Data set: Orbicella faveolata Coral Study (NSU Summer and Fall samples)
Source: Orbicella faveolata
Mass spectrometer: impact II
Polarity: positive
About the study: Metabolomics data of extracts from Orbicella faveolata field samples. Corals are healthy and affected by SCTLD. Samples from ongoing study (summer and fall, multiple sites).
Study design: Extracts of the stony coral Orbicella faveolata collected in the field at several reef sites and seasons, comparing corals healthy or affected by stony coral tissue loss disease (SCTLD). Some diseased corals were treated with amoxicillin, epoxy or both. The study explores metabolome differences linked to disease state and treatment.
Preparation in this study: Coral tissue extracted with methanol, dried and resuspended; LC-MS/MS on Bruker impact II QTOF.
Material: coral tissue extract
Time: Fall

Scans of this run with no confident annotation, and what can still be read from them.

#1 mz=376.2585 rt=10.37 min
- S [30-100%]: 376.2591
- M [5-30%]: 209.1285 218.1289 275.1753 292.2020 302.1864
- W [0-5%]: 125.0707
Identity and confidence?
Fragment formulas: 302.1864 C17H24N3O2+, 292.2020 C16H26N3O2+, 275.1753 C16H23N2O2+, 209.1285 C11H17N2O2+. Tentatively CC(C)(C)C(=O)Nc1cc(NC(=O)C(C)(C)C)cc(NC(=O)C(C)(C)C)c1 (C21H33N3O3, [M+H]+).
Ranked candidates for C21H33N3O3 [M+H]+: CC(C)(C)C(=O)Nc1cc(NC(=O)C(C)(C)C)cc(NC(=O)C(C)(C)C)c1: 0.68 | not listed: 0.32

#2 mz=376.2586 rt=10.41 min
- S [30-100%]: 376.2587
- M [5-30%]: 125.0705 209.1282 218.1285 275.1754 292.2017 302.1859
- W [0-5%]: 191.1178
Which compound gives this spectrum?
Main product ions: 302.1859 C17H24N3O2+, 292.2017 C16H26N3O2+, 275.1754 C16H23N2O2+, 209.1282 C11H17N2O2+. Tentatively CC(C)(C)C(=O)Nc1cc(NC(=O)C(C)(C)C)cc(NC(=O)C(C)(C)C)c1 (C21H33N3O3, [M+H]+). Class: Benzene and substituted derivatives.
Ranked candidates for C21H33N3O3 [M+H]+: CC(C)(C)C(=O)Nc1cc(NC(=O)C(C)(C)C)cc(NC(=O)C(C)(C)C)c1: 0.69 | not listed: 0.31

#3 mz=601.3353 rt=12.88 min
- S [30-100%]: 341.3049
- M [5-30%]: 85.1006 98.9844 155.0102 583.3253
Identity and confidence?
Likely the lipid LPI 18:0 (C27H53O12P, [M+H]+).

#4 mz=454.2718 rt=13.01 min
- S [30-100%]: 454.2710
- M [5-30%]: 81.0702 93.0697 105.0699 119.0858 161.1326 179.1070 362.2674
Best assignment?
Tentative formulas, best first: C24H41NO5P+, score 0.22. Small ions: 161.1326 C12H17+, 119.0858 C9H11+, 105.0699 C8H9+, 93.0697 C7H9+, 81.0702 C6H9+.

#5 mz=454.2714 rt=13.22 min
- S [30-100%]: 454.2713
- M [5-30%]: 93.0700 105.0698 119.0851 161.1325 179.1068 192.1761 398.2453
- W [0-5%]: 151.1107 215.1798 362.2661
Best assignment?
Small ions: 161.1325 C12H17+, 119.0851 C9H11+, 105.0698 C8H9+, 93.0700 C7H9+.

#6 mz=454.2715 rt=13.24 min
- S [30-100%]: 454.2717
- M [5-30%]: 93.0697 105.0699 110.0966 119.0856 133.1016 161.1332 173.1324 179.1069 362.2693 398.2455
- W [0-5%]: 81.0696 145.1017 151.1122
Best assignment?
Tentative formulas, best first: C24H41NO5P+, score 0.22. Small ions: 161.1332 C12H17+, 133.1016 C10H13+, 119.0856 C9H11+, 105.0699 C8H9+, 93.0697 C7H9+.

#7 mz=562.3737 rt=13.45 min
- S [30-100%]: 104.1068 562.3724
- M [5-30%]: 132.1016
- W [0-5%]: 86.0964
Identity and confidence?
Tentatively LDGCC 22:6, CCC=CCC=CCC=CCC=CCC=CCC=CCCC(=O)OCC(O)COC(OCC[N+](C)(C)C)C(=O)[O-] or a related isomer (C32H51NO7, [M+H]+).
Ranked candidates for C32H51NO7 [M+H]+: LDGCC 22:6, CCC=CCC=CCC=CCC=CCC=CCC=CCCC(=O)OCC(O)COC(OCC[N+](C)(C)C)C(=O)[O-]: 0.67 | CCC=CCC=CCC=CCC=CCC=CCC=CCCC(=O)OC(CO)COC(OCC[N+](C)(C)C)C(=O)[O-] (in silico): 0.03 | not listed: 0.30

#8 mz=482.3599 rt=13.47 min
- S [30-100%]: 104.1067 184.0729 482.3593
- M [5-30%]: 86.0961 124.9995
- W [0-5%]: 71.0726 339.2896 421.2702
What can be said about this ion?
Likely the lipid LPC O-16:0 (C24H52NO6P, [M+H]+).

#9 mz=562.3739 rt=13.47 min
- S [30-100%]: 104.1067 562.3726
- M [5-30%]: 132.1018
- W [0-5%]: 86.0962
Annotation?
Main product ions: 132.1018 C6H14NO2+, 104.1067 C5H14NO+, 86.0962 C5H12N+. Tentatively LDGCC 22:6, CCC=CCC=CCC=CCC=CCC=CCC=CCCC(=O)OCC(O)COC(OCC[N+](C)(C)C)C(=O)[O-] or a related isomer (C32H51NO7, [M+H]+). Class: Glycerolipids.
Ranked candidates for C32H51NO7 [M+H]+: LDGCC 22:6, CCC=CCC=CCC=CCC=CCC=CCC=CCCC(=O)OCC(O)COC(OCC[N+](C)(C)C)C(=O)[O-]: 0.67 | CCC=CCC=CCC=CCC=CCC=CCC=CCCC(=O)OC(CO)COC(OCC[N+](C)(C)C)C(=O)[O-] (in silico): 0.03 | not listed: 0.30

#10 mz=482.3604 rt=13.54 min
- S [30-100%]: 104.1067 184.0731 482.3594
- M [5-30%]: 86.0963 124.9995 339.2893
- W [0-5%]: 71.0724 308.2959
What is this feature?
Peaks explained: 339.2893 C21H39O3+, 124.9995 C2H6O4P+, 104.1067 C5H14NO+, 86.0963 C5H12N+. Likely the lipid LPC O-16:0 (C24H52NO6P, [M+H]+).

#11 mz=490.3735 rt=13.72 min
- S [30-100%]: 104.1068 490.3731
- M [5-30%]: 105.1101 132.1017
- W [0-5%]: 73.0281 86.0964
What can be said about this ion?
Fragment formulas: 132.1017 C6H14NO2+, 104.1068 C5H14NO+, 86.0964 C5H12N+. [M+H]+ of C26H51NO7; probably LDGCC 16:0, CCCCCCCCCCCCCCCC(=O)OCC(O)COC(OCC[N+](C)(C)C)C(=O)[O-] or a near isomer.
Ranked candidates for C26H51NO7 [M+H]+: LDGCC 16:0, CCCCCCCCCCCCCCCC(=O)OCC(O)COC(OCC[N+](C)(C)C)C(=O)[O-]: 0.84 | not listed: 0.16

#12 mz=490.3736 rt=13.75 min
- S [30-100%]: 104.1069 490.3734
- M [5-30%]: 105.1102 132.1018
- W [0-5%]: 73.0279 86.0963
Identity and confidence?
Peaks explained: 132.1018 C6H14NO2+, 104.1069 C5H14NO+. [M+H]+ of C26H51NO7; probably LDGCC 16:0, CCCCCCCCCCCCCCCC(=O)OCC(O)COC(OCC[N+](C)(C)C)C(=O)[O-] or a near isomer.
Ranked candidates for C26H51NO7 [M+H]+: LDGCC 16:0, CCCCCCCCCCCCCCCC(=O)OCC(O)COC(OCC[N+](C)(C)C)C(=O)[O-]: 0.84 | not listed: 0.16

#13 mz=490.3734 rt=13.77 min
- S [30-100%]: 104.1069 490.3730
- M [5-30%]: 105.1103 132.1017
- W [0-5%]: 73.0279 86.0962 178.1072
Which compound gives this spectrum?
[M+H]+ of C26H51NO7; probably LDGCC 16:0, CCCCCCCCCCCCCCCC(=O)OCC(O)COC(OCC[N+](C)(C)C)C(=O)[O-] or a near isomer.
Ranked candidates for C26H51NO7 [M+H]+: LDGCC 16:0, CCCCCCCCCCCCCCCC(=O)OCC(O)COC(OCC[N+](C)(C)C)C(=O)[O-]: 0.84 | not listed: 0.16

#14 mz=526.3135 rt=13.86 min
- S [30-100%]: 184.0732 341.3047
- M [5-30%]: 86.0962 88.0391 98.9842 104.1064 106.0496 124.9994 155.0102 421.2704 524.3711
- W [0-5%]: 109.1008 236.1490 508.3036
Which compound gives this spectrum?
Assigned ions: 341.3047 C21H41O3+, 98.9842 H4O4P+, 88.0391 C3H6NO2+, 86.0962 C5H12N+. A weak lead: LPS 18:0, C24H48NO9P, [M+H]+.

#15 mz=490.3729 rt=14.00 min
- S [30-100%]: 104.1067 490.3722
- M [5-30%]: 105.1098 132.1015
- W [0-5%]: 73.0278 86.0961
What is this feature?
[M+H]+ of C26H51NO7; probably LDGCC 16:0, CCCCCCCCCCCCCCCC(=O)OCC(O)COC(OCC[N+](C)(C)C)C(=O)[O-] or a near isomer.
Ranked candidates for C26H51NO7 [M+H]+: LDGCC 16:0, CCCCCCCCCCCCCCCC(=O)OCC(O)COC(OCC[N+](C)(C)C)C(=O)[O-]: 0.84 | not listed: 0.16

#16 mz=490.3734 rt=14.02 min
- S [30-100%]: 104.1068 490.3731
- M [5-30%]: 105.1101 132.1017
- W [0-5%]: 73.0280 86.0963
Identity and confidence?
[M+H]+ of C26H51NO7; probably LDGCC 16:0, CCCCCCCCCCCCCCCC(=O)OCC(O)COC(OCC[N+](C)(C)C)C(=O)[O-] or a near isomer.
Ranked candidates for C26H51NO7 [M+H]+: LDGCC 16:0, CCCCCCCCCCCCCCCC(=O)OCC(O)COC(OCC[N+](C)(C)C)C(=O)[O-]: 0.84 | not listed: 0.16

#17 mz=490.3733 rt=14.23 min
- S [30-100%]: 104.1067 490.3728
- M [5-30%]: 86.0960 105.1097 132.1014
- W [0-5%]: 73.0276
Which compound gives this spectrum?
[M+H]+ of C26H51NO7; probably LDGCC 16:0, CCCCCCCCCCCCCCCC(=O)OCC(O)COC(OCC[N+](C)(C)C)C(=O)[O-] or a near isomer.
Ranked candidates for C26H51NO7 [M+H]+: LDGCC 16:0, CCCCCCCCCCCCCCCC(=O)OCC(O)COC(OCC[N+](C)(C)C)C(=O)[O-]: 0.84 | not listed: 0.16

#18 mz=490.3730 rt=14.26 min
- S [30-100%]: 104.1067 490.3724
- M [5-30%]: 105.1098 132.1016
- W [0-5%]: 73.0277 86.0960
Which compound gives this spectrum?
Fragment formulas: 132.1016 C6H14NO2+, 104.1067 C5H14NO+, 86.0960 C5H12N+. [M+H]+ of C26H51NO7; probably LDGCC 16:0, CCCCCCCCCCCCCCCC(=O)OCC(O)COC(OCC[N+](C)(C)C)C(=O)[O-] or a near isomer.
Ranked candidates for C26H51NO7 [M+H]+: LDGCC 16:0, CCCCCCCCCCCCCCCC(=O)OCC(O)COC(OCC[N+](C)(C)C)C(=O)[O-]: 0.84 | not listed: 0.16

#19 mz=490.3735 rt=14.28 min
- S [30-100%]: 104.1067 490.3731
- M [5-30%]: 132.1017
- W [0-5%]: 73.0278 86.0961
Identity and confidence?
[M+H]+ of C26H51NO7; probably LDGCC 16:0, CCCCCCCCCCCCCCCC(=O)OCC(O)COC(OCC[N+](C)(C)C)C(=O)[O-] or a near isomer.
Ranked candidates for C26H51NO7 [M+H]+: LDGCC 16:0, CCCCCCCCCCCCCCCC(=O)OCC(O)COC(OCC[N+](C)(C)C)C(=O)[O-]: 0.84 | not listed: 0.16

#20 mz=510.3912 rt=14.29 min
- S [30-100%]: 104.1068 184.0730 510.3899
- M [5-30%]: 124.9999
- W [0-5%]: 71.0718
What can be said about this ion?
Likely the lipid LPC O-18:0 (C26H56NO6P, [M+H]+).

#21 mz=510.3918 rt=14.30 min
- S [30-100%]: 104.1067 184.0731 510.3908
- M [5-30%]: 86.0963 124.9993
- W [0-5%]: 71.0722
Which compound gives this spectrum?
Likely the lipid LPC O-18:0 (C26H56NO6P, [M+H]+).

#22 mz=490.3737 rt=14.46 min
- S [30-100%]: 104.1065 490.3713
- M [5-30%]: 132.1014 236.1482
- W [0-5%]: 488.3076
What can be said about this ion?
[M+H]+ of C26H51NO7; probably LDGCC 16:0, CCCCCCCCCCCCCCCC(=O)OCC(O)COC(OCC[N+](C)(C)C)C(=O)[O-] or a near isomer.
Ranked candidates for C26H51NO7 [M+H]+: LDGCC 16:0, CCCCCCCCCCCCCCCC(=O)OCC(O)COC(OCC[N+](C)(C)C)C(=O)[O-]: 0.81 | not listed: 0.19

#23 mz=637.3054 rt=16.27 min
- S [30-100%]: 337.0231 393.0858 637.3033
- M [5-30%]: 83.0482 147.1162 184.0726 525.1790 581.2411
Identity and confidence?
Tentative formulas, best first: C29H49O15+, score 0.54. If right, neutral C29H48O15, [M+H]+. Neutral losses: C4H8 to 581.2411. Small ions: 147.1162 C11H15+.

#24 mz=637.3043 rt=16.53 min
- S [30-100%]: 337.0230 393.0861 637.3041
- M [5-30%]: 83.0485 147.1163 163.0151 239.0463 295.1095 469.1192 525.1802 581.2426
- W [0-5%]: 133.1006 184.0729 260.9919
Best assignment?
Fragment formulas: 581.2426 C29H43O8P2+, 393.0861 C15H23O8P2+, 337.0230 C11H15O8P2+, 147.1163 C11H15+. Tentatively CC(C)(C)c1ccc(OP2(=O)OCC3(CO2)COP(=O)(Oc2ccc(C(C)(C)C)cc2C(C)(C)C)OC3)c(C(C)(C)C)c1 (C33H50O8P2, [M+H]+).
Ranked candidates for C33H50O8P2 [M+H]+: CC(C)(C)c1ccc(OP2(=O)OCC3(CO2)COP(=O)(Oc2ccc(C(C)(C)C)cc2C(C)(C)C)OC3)c(C(C)(C)C)c1: 0.64 | not listed: 0.36

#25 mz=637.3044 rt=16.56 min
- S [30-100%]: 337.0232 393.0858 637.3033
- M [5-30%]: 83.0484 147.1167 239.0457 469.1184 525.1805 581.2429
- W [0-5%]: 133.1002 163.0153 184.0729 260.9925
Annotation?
Tentatively CC(C)(C)c1ccc(OP2(=O)OCC3(CO2)COP(=O)(Oc2ccc(C(C)(C)C)cc2C(C)(C)C)OC3)c(C(C)(C)C)c1 (C33H50O8P2, [M+H]+).
Ranked candidates for C33H50O8P2 [M+H]+: CC(C)(C)c1ccc(OP2(=O)OCC3(CO2)COP(=O)(Oc2ccc(C(C)(C)C)cc2C(C)(C)C)OC3)c(C(C)(C)C)c1: 0.64 | not listed: 0.36

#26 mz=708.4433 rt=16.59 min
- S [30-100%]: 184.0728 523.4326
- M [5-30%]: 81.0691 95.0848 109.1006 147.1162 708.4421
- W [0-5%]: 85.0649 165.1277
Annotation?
A weak lead: PS 29:1;O, C35H66NO11P, [M+H]+.

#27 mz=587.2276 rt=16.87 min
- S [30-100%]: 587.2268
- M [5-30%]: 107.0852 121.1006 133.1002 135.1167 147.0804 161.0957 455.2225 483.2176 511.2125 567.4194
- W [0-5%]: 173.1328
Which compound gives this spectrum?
Ion formula probably C25H40NaO14+. This scan alone may not settle the call.

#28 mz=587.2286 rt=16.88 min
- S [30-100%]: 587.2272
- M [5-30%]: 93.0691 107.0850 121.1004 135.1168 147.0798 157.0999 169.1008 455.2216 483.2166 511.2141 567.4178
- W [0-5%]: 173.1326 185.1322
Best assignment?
Ion formula probably C25H40NaO14+. This scan alone may not settle the call.

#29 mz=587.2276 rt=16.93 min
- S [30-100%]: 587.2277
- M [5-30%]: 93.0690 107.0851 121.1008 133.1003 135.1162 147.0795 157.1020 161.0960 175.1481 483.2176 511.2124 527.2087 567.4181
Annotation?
Ion formula probably C25H40NaO14+. This scan alone may not settle the call.
